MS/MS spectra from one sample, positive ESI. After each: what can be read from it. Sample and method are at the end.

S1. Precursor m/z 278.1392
strong (>30%): 278.1399 [precursor]
medium (5-30%): 260.1296
weak (<5%): 99.0442 [C5H7O2+] 111.0442 [C6H7O2+] 126.0551 [C6H8NO2+] 156.0657 [C7H10NO3+] 216.1390 [C14H18NO+] 218.1175 [C13H16NO2+] 232.0975 [C13H14NO3+] 232.1332 [C14H18NO2+] 243.0865 250.1086 [C13H16NO4+] 260.0882 261.1264
Annotation: The ion is C15H20NO4+. RT 1.0 min.

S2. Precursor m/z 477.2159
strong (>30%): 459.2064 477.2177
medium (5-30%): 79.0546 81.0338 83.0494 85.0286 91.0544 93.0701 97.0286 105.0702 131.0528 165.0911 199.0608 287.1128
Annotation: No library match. Candidate ion formulas, none certain: C22H37O9S+ (score 0.35, explains 100%). Neutral losses: H2O to 459.2064. Fragments with one fitting formula: 105.0702 C8H9+, 97.0286 C5H5O2+, 93.0701 C7H9+, 91.0544 C7H7+, 85.0286 C4H5O2+, 83.0494 C5H7O+, 81.0338 C5H5O+, 79.0546 C6H7+. Possible markers: 91.0544 (benzyl or tropylium). RT 1.0 min.

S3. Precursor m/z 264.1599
strong (>30%): 264.1608 [precursor]
medium (5-30%): 246.1123
weak (<5%): 86.0603 [C4H8NO+] 101.0599 [C5H9O2+] 114.0555 [C5H8NO2+] 144.0659 [C6H10NO3+] 200.1082 [C13H14NO+] 204.1031 [C12H14NO2+] 211.0970 214.1083 218.1183 [C13H16NO2+] 220.1319 246.1516 247.1095
Annotation: Best ion formula, uncertain: C15H22NO3+. RT 1.0 min.

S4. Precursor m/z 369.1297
strong (>30%): 333.1075 [C16H17N2O6+] 351.1194 [C16H19N2O7+] 352.1037 [C16H18NO8+] 369.1294 [precursor]
medium (5-30%): 99.0444 [C5H7O2+] 111.0443 [C6H7O2+] 263.1038 [C13H15N2O4+] 305.1123 306.0951 323.1235 [C15H19N2O6+] 334.0941 351.0816 351.1590 352.1454
Annotation: The ion is C16H21N2O8+. This scan alone may not settle the call. RT 1.0 min.

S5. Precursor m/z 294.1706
strong (>30%): 294.1710 [precursor]
weak (<5%): 75.0444 [C3H7O2+] 83.0493 [C5H7O+] 85.0285 [C4H5O2+] 101.0599 [C5H9O2+] 138.0552 [C7H8NO2+] 168.0653 [C8H10NO3+] 248.0926 249.1250 258.1138 276.0889 276.1250 276.1606 [C16H22NO3+] 277.1192
Annotation: Best ion formula, uncertain: C16H24NO4+. RT 1.0 min.

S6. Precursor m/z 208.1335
strong (>30%): 208.1340 [precursor]
medium (5-30%): 99.0442 [C5H7O2+] 131.0494 [C9H7O+] 190.0864 190.1229 [C12H16NO+]
weak (<5%): 81.0338 [C5H5O+] 103.0543 [C8H7+] 107.0491 [C7H7O+] 113.0599 [C6H9O2+] 127.0392 149.0601 [C9H9O2+] 162.0914 [C10H12NO+] 173.0814 178.1591
Annotation: The ion is C12H18NO2+. RT 1.0 min.

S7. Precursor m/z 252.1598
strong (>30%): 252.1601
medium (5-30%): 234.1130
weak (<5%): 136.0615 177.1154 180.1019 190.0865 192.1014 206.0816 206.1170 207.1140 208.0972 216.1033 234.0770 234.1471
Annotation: Best ion formula, uncertain: C14H22NO3+. RT 1.0 min.

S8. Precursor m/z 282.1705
strong (>30%): 282.1707 [precursor]
weak (<5%): 81.0700 [C6H9+] 83.0857 [C6H11+] 95.0856 [C7H11+] 97.1013 [C7H13+] 121.1015 [C9H13+] 132.1021 [C6H14NO2+] 135.1169 [C10H15+] 139.0391 [C7H7O3+] 222.1481 247.2421 264.0875 264.1200 265.1177
Annotation: Best ion formula, uncertain: C15H24NO4+. RT 1.1 min.

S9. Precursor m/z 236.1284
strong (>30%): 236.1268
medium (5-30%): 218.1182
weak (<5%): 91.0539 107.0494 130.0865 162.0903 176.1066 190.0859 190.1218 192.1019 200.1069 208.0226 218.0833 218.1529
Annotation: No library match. Candidate ion formulas, none certain: C13H18NO3+ (score 0.96, explains 57%). Top candidate: [M+H]+ of C13H17NO3. Under C13H18NO3+: main product ions: 218.1182 C13H16NO2+, 200.1069 C13H14NO+, 192.1019 C11H14NO2+, 190.0859 C11H12NO2+, 176.1066 C11H14NO+, 130.0865 C6H12NO2+, 107.0494 C7H7O+, 91.0539 C7H7+. Neutral losses: H2O to 218.1182, CH2O2 to 190.1218, C2H6O to 190.0859, C2H4O2 to 176.1066. RT 1.1 min.

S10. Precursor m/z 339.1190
strong (>30%): 321.1088 [C15H17N2O6+] 321.1455 339.1190 [precursor]
medium (5-30%): 232.0977 [C13H14NO3+] 259.1080 [C14H15N2O3+] 275.1023 [C14H15N2O4+] 276.0865 [C14H14NO5+] 276.1254 277.1190 [C14H17N2O4+] 293.1132 [C14H17N2O5+] 303.0979 [C15H15N2O5+] 303.1342 322.0947 322.1363
Annotation: C15H19N2O7+; most likely C15H18N2O7 as [M+H]+. No structure assigned. RT 1.1 min.

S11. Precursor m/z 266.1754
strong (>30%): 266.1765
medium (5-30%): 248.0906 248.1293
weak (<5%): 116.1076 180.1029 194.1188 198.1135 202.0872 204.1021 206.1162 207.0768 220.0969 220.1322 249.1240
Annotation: The ion is C15H24NO3+. This scan alone may not settle the call. RT 1.1 min.

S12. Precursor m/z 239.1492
strong (>30%): 89.0599 [C4H9O2+ from *CCOCCO] 133.0861 [C6H13O3+ from *CCOCCOCCO]
medium (5-30%): 179.0342 221.0945
Annotation: Likely pentaethylene glycol, OCCOCCOCCOCCOCCO (C10H22O6, [M+H]+). Likely class: Organooxygen compounds. RT 1.1 min.
Ranked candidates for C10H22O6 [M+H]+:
- pentaethylene glycol, OCCOCCOCCOCCOCCO, p=82%
- none of these, p=18%

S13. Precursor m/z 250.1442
strong (>30%): 250.1444 [precursor]
medium (5-30%): 232.0972 232.1351
weak (<5%): 98.0603 [C5H8NO+] 100.1122 [C6H14N+] 111.0442 [C6H7O2+] 113.0599 [C6H9O2+] 126.0550 [C6H8NO2+] 140.0710 [C7H10NO2+] 188.1076 [C12H14NO+] 204.1012 [C12H14NO2+] 204.1389 [C13H18NO+] 206.1171 [C12H16NO2+] 232.1163
Annotation: The ion is C14H20NO3+. RT 1.2 min.

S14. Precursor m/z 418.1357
strong (>30%): 111.0442 [C6H7O2+] 129.0547 [C6H9O3+] 147.0655 [C6H11O4+] 201.1123 [C10H17O4+] 337.0930 [C16H17O8+] 365.0868 [C17H17O9+] 383.0955
medium (5-30%): 101.0599 [C5H9O2+] 183.1016 [C10H15O3+] 319.0819 [C16H15O7+] 355.1032 [C16H19O9+] 365.1251 401.1048 401.2175
Annotation: C17H24NO11+; most likely C17H20O11 as [M+NH4]+. No structure assigned. RT 1.2 min.

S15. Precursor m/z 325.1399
strong (>30%): 325.1413 [precursor]
medium (5-30%): 261.1264 279.1344 [C14H19N2O4+] 289.1184 [C15H17N2O4+] 307.0927 307.1298 [C15H19N2O5+] 308.1160
weak (<5%): 261.0898 262.1089 263.1407 279.0976 [C13H15N2O5+] 289.0813 290.1032 [C15H16NO5+] 307.1678
Annotation: C15H21N2O6+; most likely C15H20N2O6 as [M+H]+. No structure assigned. RT 1.2 min.

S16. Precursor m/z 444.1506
strong (>30%): 100.0759 111.0440 [C6H7O2+] 299.0917 [C17H15O5+] 317.1027 [C17H17O6+] 345.0976 [C18H17O7+] 363.0702 363.1088 [C18H19O8+] 373.0927 [C19H17O8+] 381.1212 391.1037 [C19H19O9+] 409.0744 409.1185 427.1324
medium (5-30%): 391.0643
Annotation: The ion is C19H26NO11+. RT 1.3 min.

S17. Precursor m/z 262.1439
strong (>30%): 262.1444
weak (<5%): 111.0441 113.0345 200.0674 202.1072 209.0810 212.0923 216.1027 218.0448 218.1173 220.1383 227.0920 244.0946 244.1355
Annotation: Best ion formula, uncertain: C15H20NO3+. This scan alone may not settle the call. RT 1.3 min.

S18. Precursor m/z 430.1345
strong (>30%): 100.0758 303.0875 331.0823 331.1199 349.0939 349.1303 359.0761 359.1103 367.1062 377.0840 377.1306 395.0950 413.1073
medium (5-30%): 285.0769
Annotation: The ion is C18H24NO11+. RT 1.3 min.

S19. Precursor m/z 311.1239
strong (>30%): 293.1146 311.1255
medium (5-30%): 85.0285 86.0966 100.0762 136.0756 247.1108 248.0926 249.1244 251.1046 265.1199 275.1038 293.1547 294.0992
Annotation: C14H19N2O6+; most likely C14H18N2O6 as [M+H]+. No structure assigned. RT 1.3 min.

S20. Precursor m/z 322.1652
strong (>30%): 322.1659 [precursor]
medium (5-30%): 129.0184 [C5H5O4+]
weak (<5%): 83.0494 [C5H7O+] 100.0758 [C5H10NO+] 125.0600 [C7H9O2+] 166.1227 [C10H16NO+] 185.0813 [C9H13O4+] 241.0699 269.1025 277.1184 304.0805 304.1241 304.1579 305.1121
Annotation: Best ion formula, uncertain: C17H24NO5+. RT 1.4 min.

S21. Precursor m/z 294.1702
strong (>30%): 294.1709 [precursor]
medium (5-30%): 276.1247
weak (<5%): 95.0493 [C6H7O+] 100.0758 [C5H10NO+] 100.1121 [C6H14N+] 102.0553 [C4H8NO2+] 167.0702 [C9H11O3+] 230.1549 [C15H20NO+] 234.1131 [C13H16NO3+] 248.0929 248.1298 258.1122 276.0892 277.1187
Annotation: Best ion formula, uncertain: C16H24NO4+. RT 1.4 min.

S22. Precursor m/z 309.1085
strong (>30%): 291.0981 [C14H15N2O5+] 291.1342 309.1087 [precursor]
medium (5-30%): 255.0768 [C14H11N2O3+] 263.1053 273.0878 [C14H13N2O4+] 292.0819 [C14H14NO6+]
weak (<5%): 179.0848 220.0971 [C12H14NO3+] 245.0927 [C13H13N2O3+] 247.1080 [C13H15N2O3+] 263.1408 273.1219 292.1221
Annotation: C14H17N2O6+; most likely C14H16N2O6 as [M+H]+. No structure assigned. RT 1.5 min.

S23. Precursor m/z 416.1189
strong (>30%): 100.0759 113.0598 [C6H9O2+] 141.0548 [C7H9O3+] 159.0656 [C7H11O4+] 317.1028 335.0764 [C16H15O8+] 335.1138 345.0974 353.0848 363.0708 [C17H15O9+] 363.1094 381.0817 [C17H17O10+] 381.1205 399.0929 [C17H19O11+]
Annotation: The ion is C17H22NO11+. RT 1.5 min.

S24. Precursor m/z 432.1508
strong (>30%): 100.0759 305.1032 [C16H17O6+] 315.0867 [C17H15O6+] 333.0977 [C17H17O7+] 351.0710 [C16H15O9+] 351.1082 [C17H19O8+] 361.0925 [C18H17O8+] 379.1036 [C18H19O9+] 397.0754 397.1172
medium (5-30%): 287.0918 [C16H15O5+] 291.0859 [C15H15O6+] 369.1227 379.0645
Annotation: The ion is C18H26NO11+. RT 1.5 min.

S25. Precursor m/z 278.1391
strong (>30%): 278.1398 [precursor]
medium (5-30%): 260.1271
weak (<5%): 100.0760 [C5H10NO+] 144.0657 [C6H10NO3+] 214.1233 [C14H16NO+] 218.1189 225.1124 [C12H17O4+] 232.0962 [C13H14NO3+] 232.1340 [C14H18NO2+] 234.1495 [C14H20NO2+] 250.1078 [C13H16NO4+] 260.0901 260.1652 261.1262
Annotation: The ion is C15H20NO4+. RT 1.5 min.
Ranked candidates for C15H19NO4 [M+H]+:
- O=C(O)CCCC(NCC=Cc1ccccc1)C(=O)O, p=19%
- none of these, p=81%

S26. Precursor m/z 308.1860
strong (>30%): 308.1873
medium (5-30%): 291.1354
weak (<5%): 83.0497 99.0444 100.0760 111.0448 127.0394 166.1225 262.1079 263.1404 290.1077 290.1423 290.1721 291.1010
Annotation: Best ion formula, uncertain: C17H26NO4+. This ion alone may not settle the call. RT 1.5 min.

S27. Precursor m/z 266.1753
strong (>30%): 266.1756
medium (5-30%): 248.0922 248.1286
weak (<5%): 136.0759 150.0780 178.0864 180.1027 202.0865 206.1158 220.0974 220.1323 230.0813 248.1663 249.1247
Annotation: Best ion formula, uncertain: C15H24NO3+. This scan alone may not settle the call. RT 1.5 min.

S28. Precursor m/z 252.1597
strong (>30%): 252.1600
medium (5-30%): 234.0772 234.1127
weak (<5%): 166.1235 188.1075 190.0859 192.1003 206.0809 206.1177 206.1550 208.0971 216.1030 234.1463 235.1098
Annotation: Best ion formula, uncertain: C14H22NO3+. RT 1.6 min.

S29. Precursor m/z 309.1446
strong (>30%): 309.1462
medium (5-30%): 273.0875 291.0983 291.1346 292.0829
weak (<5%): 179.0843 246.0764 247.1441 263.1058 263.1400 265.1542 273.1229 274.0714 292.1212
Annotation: The ion is C15H21N2O5+. This scan alone may not settle the call. RT 1.6 min.

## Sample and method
Source given for the study: environmental samples
Acquired on: Q Exactive
Preparation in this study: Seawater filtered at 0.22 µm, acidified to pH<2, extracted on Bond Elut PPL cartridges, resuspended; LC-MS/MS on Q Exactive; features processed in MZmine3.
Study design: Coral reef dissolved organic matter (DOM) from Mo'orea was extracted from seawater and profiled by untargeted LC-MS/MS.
Setting: coral reef, Mo'orea
Method: Q Exactive LC-MS/MS, PPL extract
Material: seawater DOM (PPL extract)
Study: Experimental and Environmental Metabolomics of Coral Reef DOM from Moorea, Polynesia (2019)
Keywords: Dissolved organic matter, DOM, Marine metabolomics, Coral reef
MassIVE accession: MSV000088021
